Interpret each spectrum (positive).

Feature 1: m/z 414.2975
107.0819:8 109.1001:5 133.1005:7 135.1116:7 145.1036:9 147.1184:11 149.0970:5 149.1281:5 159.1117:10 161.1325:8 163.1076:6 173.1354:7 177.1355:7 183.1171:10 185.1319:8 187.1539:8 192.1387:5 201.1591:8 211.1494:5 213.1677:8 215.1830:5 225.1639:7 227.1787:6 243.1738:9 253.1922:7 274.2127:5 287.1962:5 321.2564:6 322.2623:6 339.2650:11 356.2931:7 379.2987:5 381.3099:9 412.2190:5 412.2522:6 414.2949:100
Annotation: Tentative composition C26H40NO3+. Elutes at 5.1 min.

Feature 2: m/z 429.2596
129.0679:17 143.0861:19[C11H11+] 145.1027:10 155.0827:13 157.1019:25[C12H13+] 159.1141:22 169.0971:12 170.1086:28 171.1173:21[C13H15+] 175.1114:11[C12H15O+] 183.1169:15[C14H15+] 185.1355:12 189.1285:10 199.1505:18 209.1337:35 210.1415:13 211.1477:100[C16H19+] 212.1524:18 223.1510:13[C10H23O5+] 227.1373:17[C14H20NaO+] 245.1516:13 252.1849:15 253.1555:39[C16H22NaO+] 254.1670:13 271.1671:43 279.1777:10 285.1802:17[C17H26NaO2+] 297.1872:27 311.1990:10 317.2250:26 335.2328:53 336.2336:22 353.2452:73 354.2454:20 371.2533:24 411.2365:10
Annotation: Tentative composition C24H38NaO5+. Confidence 0.88. Elutes at 5.1 min.

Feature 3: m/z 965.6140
158.0804:6[C7H12NO3+] 213.1665:1 227.1367:1 319.2432:3 320.2469:2 337.2507:21 338.2545:7 339.2619:2 355.2833:1 412.2820:100 413.1902:2 413.2852:31 414.2915:4 430.2924:57 431.2990:15 432.2934:3 448.3062:20 449.3048:6 450.3232:1 464.1873:2 464.2842:25 465.2003:1 465.2860:9 466.3158:22 467.3160:6 468.3127:1 482.2894:5 483.3021:1 486.2691:1 500.2798:1 504.2788:1 522.2850:2
Annotation: Tentative composition C53H86N2NaO12+. This ion alone may not settle the call. Confidence 0.51. Elutes at 4.5 min.

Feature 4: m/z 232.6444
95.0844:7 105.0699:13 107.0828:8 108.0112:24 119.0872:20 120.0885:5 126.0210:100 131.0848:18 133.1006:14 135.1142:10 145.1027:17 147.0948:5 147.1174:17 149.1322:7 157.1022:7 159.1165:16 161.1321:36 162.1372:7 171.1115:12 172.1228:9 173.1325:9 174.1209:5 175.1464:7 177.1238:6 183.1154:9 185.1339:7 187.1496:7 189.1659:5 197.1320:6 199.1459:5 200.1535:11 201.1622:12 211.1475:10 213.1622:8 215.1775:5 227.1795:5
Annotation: Unknown. Elutes at 4.6 min.

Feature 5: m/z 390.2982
100.0768:38 119.0860:18[C9H11+] 123.0801:15[C8H11O+] 135.1115:14 145.1011:26[C11H13+] 147.1125:16 157.0951:16 159.1156:50[C12H15+] 161.1312:19[C12H17+] 163.1102:17[C11H15O+] 171.1173:27[C13H15+] 173.1290:31 175.1436:17 185.1320:27[C14H17+] 189.1290:18 197.1340:20 199.1494:52 203.1418:18[C14H19O+] 209.1324:23[C16H17+] 211.1465:30[C16H19+] 213.1626:47[C16H21+] 215.1444:15 223.1441:16 225.1666:20 227.1422:43 227.1857:17 239.1822:17 241.1587:42 243.1718:17[C17H23O+] 295.2398:19[C22H31+ (loss of C2H9NO3)] 319.2392:30[C24H31+ (loss of H9NO3)] 337.2506:100[C24H33O+ (loss of 2 H2O + NH3)] 338.2519:20 354.2770:30[C24H36NO+ (loss of 2 H2O)] 355.2610:41[C24H35O2+ (loss of H2O + NH3)] 356.2684:18
Annotation: Tentatively CC(CCC(N)=O)C1CCC2C3C(=O)CC4CC(O)CCC4(C)C3CCC12C (C24H39NO3, [M+H]+). Likely class: Steroids and steroid derivatives. Confidence 0.52. Elutes at 4.8 min.
Chance of each structure for C24H39NO3 [M+H]+: CC(CCC(N)=O)C1CCC2C3C(=O)CC4CC(O)CCC4(C)C3CCC12C (52%); something else (48%)

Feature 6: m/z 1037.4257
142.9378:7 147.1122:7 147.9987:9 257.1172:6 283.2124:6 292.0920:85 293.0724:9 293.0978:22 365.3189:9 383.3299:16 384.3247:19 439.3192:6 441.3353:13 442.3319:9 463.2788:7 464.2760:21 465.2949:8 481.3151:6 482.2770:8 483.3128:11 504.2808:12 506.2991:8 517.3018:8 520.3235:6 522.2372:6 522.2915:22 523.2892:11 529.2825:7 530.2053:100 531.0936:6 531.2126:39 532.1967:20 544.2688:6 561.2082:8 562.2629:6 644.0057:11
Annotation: Tentative composition C62H58N6NaO8+. This ion alone may not settle the call. Elutes at 5.3 min.

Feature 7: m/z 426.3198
101.0581:6[C5H9O2+] 107.0843:4[C8H11+] 119.0848:7[C9H11+] 145.1023:7 147.1172:13[C11H15+] 148.1201:4 159.1179:13 161.1326:7[C12H17+] 173.1336:6 181.1201:4 185.1305:4[C14H17+] 187.1478:4[C14H19+] 195.1351:4 197.1326:4[C15H17+] 199.1472:9[C15H19+] 207.1357:4 213.1620:20[C16H21+] 214.1661:6 227.1473:6 227.1812:10 229.1594:7[C16H21O+] 235.1630:4 239.1796:4 241.1941:4 245.1545:5 247.1709:6 254.2011:23 255.2068:29 256.2096:5 261.1832:6 273.2235:5 337.2554:13 355.2620:100[C24H35O2+ (loss of H9NO3)] 356.2610:23 373.2690:15[C24H37O3+ (loss of 2 H2O + NH3)] 374.2684:4[C23H36NO3+ (loss of CH8O2)]
Annotation: Likely cholic acid, CC(CCC(=O)O)C1CCC2C3C(O)CC4CC(O)CCC4(C)C3CC(O)C12C or a close isomer (C24H40O5, [M+NH4]+). Likely class: Steroids and steroid derivatives. A better scan would help confirm this. Confidence 0.75. Elutes at 4.9 min.
Chance of each structure for C24H40O5 [M+NH4]+: cholic acid, CC(CCC(=O)O)C1CCC2C3C(O)CC4CC(O)CCC4(C)C3CC(O)C12C (16%); 1beta,3alpha,7alpha-Trihydroxy-5beta-cholan-24-oic Acid, CC(CCC(=O)O)C1CCC2C3C(O)CC4CC(O)CC(O)C4(C)C3CCC12C (4%); avicholic acid, CC(CCC(=O)O)C1C(O)CC2C3C(O)CC4CC(O)CCC4(C)C3CCC21C (3%); CC(CCC(=O)O)C1CC(O)C2C3CCC4CC(O)CCC4(C)C3C(O)CC12C (3%); something else (74%)

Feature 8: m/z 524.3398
105.0332:29[C7H5O+] 107.0849:4[C8H11+] 109.1024:4 117.0691:14[C9H9+] 121.0991:3 126.0230:7 133.0986:5 134.0960:5[C9H12N+] 145.0988:5 147.1158:6[C11H15+] 149.1311:7[C11H17+] 159.1186:4[C9H19S+] 161.1317:11[C12H17+] 163.1458:4[C12H19+] 175.1488:10[C13H19+] 201.1656:25[C12H25S+] 203.1824:4[C12H27S+] 205.1590:4 215.1809:21[C13H27S+] 216.1831:4 222.0782:5[C8H16NO4S+] 229.1914:5 238.1219:100[C16H16NO+] 239.1239:17 240.0996:19[C15H14NO2+] 241.0981:5[C19H13+] 250.1084:7 255.2093:6[C19H27+] 256.1352:8[C13H22NO2S+] 330.1691:4 356.1902:4 381.3122:12[C27H41O+] 382.3130:6[C23H44NOS+] 424.2544:4 506.3295:17[C29H48NO4S+ (loss of H2O)] 507.3299:6
Annotation: Tentative composition C29H50NO5S+. Confidence 0.55. Elutes at 5.4 min.

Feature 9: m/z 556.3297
109.1005:17[C8H13+] 126.0200:55[C2H8NO3S+] 145.0984:18 149.1351:20 159.1158:46[C12H15+] 161.1300:40 175.1375:17 187.1507:26[C11H23S+] 189.1633:22[C14H21+] 201.1650:44[C12H25S+] 213.1653:21[C13H25S+] 215.1768:47[C16H23+] 227.1815:15[C14H27S+] 236.0602:72 241.1903:26 250.1113:16[C10H20NO4S+] 253.1922:16[C19H25+] 254.1989:16 255.2027:18 264.0839:22 321.2591:100 322.2553:24 339.2710:22[C21H39OS+] 340.1585:24[C17H26NO4S+] 349.2859:24[C26H37+] 352.1620:15 377.2778:39 395.2942:26 397.3118:25 457.3191:15 502.2950:80[C29H44NO4S+ (loss of 3 H2O)] 503.3142:19 504.3131:31 520.2963:34 521.3173:17 522.3216:26
Annotation: C29H50NO7S+; most likely C29H49NO7S as [M+H]+. No structure assigned. Likely class: Steroids and steroid derivatives. Confidence 0.80. Elutes at 5.1 min.
Chance of each structure for C29H49NO7S [M+H]+: CC(C(=O)CCC(C)C1CCC2C3C(O)CC4CC(O)CCC4(C)C3CCC12C)C(=O)NCCS(=O)(=O)O (in silico) (23%); something else (77%)

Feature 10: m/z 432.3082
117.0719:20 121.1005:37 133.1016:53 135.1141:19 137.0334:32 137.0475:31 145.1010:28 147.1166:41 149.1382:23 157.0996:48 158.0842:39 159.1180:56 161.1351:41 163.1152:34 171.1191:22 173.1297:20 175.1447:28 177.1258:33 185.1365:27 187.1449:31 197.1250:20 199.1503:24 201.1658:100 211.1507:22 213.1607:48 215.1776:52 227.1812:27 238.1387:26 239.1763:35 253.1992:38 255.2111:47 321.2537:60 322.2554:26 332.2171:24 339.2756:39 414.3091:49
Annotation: The ion is C26H42NO4+. Elutes at 5.0 min.

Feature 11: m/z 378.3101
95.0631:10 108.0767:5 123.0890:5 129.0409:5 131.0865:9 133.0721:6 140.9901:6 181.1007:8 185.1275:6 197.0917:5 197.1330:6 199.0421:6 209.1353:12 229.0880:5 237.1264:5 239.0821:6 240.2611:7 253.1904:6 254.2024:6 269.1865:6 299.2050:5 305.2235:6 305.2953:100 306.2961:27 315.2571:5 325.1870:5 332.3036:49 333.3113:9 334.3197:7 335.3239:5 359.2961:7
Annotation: Losses from the precursor: CH2O2 to 332.3036. Tentative formulas, best first: C22H40N3O2+ (59% of fragment height). Elutes at 5.0 min.

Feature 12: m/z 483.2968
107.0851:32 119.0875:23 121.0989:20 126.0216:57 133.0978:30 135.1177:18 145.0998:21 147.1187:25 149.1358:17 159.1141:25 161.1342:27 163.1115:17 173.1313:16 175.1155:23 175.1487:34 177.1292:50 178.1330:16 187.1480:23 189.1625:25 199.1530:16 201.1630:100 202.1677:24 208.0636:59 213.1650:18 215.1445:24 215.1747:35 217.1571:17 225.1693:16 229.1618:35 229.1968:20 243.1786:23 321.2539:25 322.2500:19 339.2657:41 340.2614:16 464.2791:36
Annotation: Small ions: 135.1177 C10H15+, 107.0851 C8H11+. Elutes at 4.8 min.

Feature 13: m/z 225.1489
95.0690:2 108.0558:4 109.0663:4 109.1004:3[C8H13+] 111.0783:3 119.0847:2[C9H11+] 121.0655:3[C8H9O+] 121.0972:3 122.0737:3 122.1051:3 127.0760:2[C7H11O2+ (loss of C6H10O)] 135.1173:2[C10H15+ (loss of C3H6O3)] 140.0323:2 149.0627:8 149.0960:5[C10H13O+ (loss of C3H8O2)] 150.0626:2 150.1021:3 155.0660:3 161.1290:2 165.1189:2 167.0701:6[C9H11O3+ (loss of C4H10)] 168.0793:4 169.0714:2 177.0906:13[C11H13O2+ (loss of C2H8O)] 178.0959:4 191.0123:2 192.0181:2 195.0744:3 195.1011:23[C11H15O3+ (loss of C2H6)] 196.0986:2 207.0316:2 209.1127:3 210.0815:4 210.1243:15 211.1273:6 225.1468:100[C13H21O3+ precursor]
Annotation: Tentative composition C13H21O3+. Confidence 0.55. Elutes at 4.8 min.

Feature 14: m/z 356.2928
105.0683:41[C8H9+] 107.0842:33[C8H11+] 109.0999:24[C8H13+] 119.0841:27[C9H11+] 121.1003:47[C9H13+] 131.0860:18[C10H11+] 133.1014:47[C10H13+] 135.1156:47[C10H15+] 145.1011:38[C11H13+] 147.1164:50[C11H15+] 149.0961:17[C10H13O+] 149.1333:55[C11H17+] 159.1165:42[C12H15+] 161.1310:51[C12H17+] 163.1085:18 163.1482:28[C12H19+] 173.1314:27[C13H17+] 175.1105:26[C12H15O+] 175.1470:61[C13H19+] 177.1272:39[C12H17O+] 185.1297:24[C14H17+] 189.1662:39 199.1421:29 201.1632:100[C15H21+] 203.1475:17 211.1469:23[C16H19+] 213.1596:19 215.1788:72[C16H23+] 216.1816:20 229.1548:20 229.1947:17[C17H25+] 243.2083:21[C18H27+] 257.1913:23[C18H25O+ (loss of C6H13N)] 321.2564:41[C24H33+ (loss of H2O + NH3)] 339.2684:46[C24H35O+ (loss of NH3)] 356.2899:43[C24H38NO+ precursor]
Annotation: C24H38NO+; most likely C24H41NO3 as [M+H-2H2O]+. No structure assigned. Likely class: Steroids and steroid derivatives. Confidence 0.79. Elutes at 5.1 min.
Chance of each structure: CC(CCC(N)=O)C1CCC2C3C(O)CC4CC(O)CCC4(C)C3CCC12C as [M+H-2H2O]+ (16%); CC(CCC(N)=O)C1CCC2C3CC(O)C4CC(O)CCC4(C)C3CCC12C as [M+H-2H2O]+ (in silico) (11%); CC(CCC(N)=O)C1CCC2C3=CCC4CC(O)CCC4(C)C3CCC21C as [M+H-H2O]+ (10%); something else (63%)

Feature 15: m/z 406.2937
129.0696:16[C10H9+] 143.0856:12[C11H11+] 145.1002:8[C11H13+] 155.0843:12[C12H11+] 157.1004:14[C12H13+] 159.1167:11[C12H15+] 169.1020:18[C13H13+] 170.1101:15 171.1147:15[C13H15+] 184.1244:10 185.1295:10 196.1252:14 197.1305:8[C15H17+] 209.1316:18[C16H17+] 210.1394:9 211.1473:94[C16H19+] 212.1532:12 227.1409:13 235.1447:8 245.1532:10[C16H21O2+] 252.1800:13 253.1579:47 254.1582:11 271.1668:38 272.1741:10 285.1835:19 297.1841:26 311.2019:8[C21H27O2+ (loss of C3H13NO2)] 317.2245:17[C24H29+ (loss of H11NO4)] 335.2341:76[C24H31O+ (loss of H9NO3)] 336.2386:22 353.2463:100[C24H33O2+ (loss of 2 H2O + NH3)] 354.2470:25 355.2562:7 371.2565:21[C24H35O3+ (loss of H2O + NH3)] 372.2606:9
Annotation: Tentative composition C24H40NO4+. Confidence 0.53. Elutes at 5.1 min.
Chance of each structure for C24H36O4 [M+NH4]+: 3alpha,12alpha-Dihydroxy-5beta-chola-7,14-dien-24-oic Acid, CC(CCC(=O)O)C1CC=C2C3=CCC4CC(O)CCC4(C)C3CC(O)C21C (14%); something else (86%)

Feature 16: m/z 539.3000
121.1008:16[C9H13+] 126.0223:41 133.1032:19[C7H17S+] 135.1163:17[C10H15+] 145.1007:20[C11H13+] 147.1177:26 149.1322:24[C11H17+] 159.1140:29 161.1329:47[C12H17+] 163.1453:20 173.1334:24[C10H21S+] 175.1483:44[C13H19+] 187.1488:16 189.1638:30[C14H21+] 201.1641:100[C15H21+] 203.1749:21 205.1563:15 215.1788:54[C16H23+] 241.1956:15 243.2081:17 250.1107:18 255.2096:38 257.2226:15 342.1744:16 344.1852:16 351.3052:20 361.2852:17 379.3013:71 380.3049:21 381.3145:52 439.3203:17 441.3344:27[C27H46NaO3+ (loss of H2O4S)] 504.3154:78 505.3172:25 506.3314:86 507.3322:17
Annotation: Tentative composition C27H48NaO7S+. A better scan would help confirm this. Confidence 0.85. Elutes at 5.3 min.

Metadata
Source given for the study: animalia
Acquired on: maXis
Preparation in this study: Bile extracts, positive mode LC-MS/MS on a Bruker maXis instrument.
Material: bile
Method: positive mode LC-MS/MS, maXis
Study: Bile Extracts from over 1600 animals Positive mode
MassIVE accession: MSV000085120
